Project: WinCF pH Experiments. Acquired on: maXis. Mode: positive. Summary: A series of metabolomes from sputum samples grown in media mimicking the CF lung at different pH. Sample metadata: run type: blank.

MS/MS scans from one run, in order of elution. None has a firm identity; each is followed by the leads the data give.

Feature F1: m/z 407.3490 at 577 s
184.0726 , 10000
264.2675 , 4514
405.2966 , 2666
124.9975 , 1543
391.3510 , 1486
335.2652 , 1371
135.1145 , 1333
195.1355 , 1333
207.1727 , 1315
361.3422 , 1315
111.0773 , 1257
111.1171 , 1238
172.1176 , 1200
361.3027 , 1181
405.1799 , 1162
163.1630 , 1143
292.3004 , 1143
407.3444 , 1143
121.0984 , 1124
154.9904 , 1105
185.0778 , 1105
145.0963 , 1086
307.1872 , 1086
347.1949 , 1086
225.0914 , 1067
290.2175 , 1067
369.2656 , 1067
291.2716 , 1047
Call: Losses from the precursor: CH2O2 to 361.3422. Fragments with one fitting formula: 145.0963 C6H13N2O2+, 111.1171 C8H15+. Formula: undetermined. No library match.

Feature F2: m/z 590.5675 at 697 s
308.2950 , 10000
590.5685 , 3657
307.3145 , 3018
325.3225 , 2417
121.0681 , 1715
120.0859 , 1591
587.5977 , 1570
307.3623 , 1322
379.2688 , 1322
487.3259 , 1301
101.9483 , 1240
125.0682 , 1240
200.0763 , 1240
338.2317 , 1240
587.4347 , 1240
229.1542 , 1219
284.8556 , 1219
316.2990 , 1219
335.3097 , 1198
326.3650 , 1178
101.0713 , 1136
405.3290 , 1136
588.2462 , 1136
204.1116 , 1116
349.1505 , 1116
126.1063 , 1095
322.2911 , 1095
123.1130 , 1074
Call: Fragments with one fitting formula: 101.0713 C4H9N2O+. Formula: undetermined. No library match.

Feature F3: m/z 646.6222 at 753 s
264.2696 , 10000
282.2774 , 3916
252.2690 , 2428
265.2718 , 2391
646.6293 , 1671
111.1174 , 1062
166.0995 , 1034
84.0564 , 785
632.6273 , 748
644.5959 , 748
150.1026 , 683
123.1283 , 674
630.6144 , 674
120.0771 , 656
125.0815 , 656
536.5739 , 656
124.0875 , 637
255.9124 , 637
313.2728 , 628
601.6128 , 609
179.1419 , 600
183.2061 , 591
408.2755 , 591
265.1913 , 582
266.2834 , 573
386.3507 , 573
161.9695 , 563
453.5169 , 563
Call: Fragments with one fitting formula: 125.0815 C5H9N4+, 111.1174 C8H15+. Formula: undetermined. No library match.

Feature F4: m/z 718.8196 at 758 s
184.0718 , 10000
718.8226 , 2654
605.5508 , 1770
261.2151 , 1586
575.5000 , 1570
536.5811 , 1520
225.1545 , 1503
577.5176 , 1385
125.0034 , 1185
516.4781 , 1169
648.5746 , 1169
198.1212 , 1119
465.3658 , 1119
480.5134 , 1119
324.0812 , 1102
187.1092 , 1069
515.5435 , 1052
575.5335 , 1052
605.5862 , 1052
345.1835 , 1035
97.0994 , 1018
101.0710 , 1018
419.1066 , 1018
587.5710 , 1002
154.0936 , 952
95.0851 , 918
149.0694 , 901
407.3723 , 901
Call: Fragments with one fitting formula: 101.0710 C4H9N2O+, 95.0851 C7H11+. Formula: undetermined. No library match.
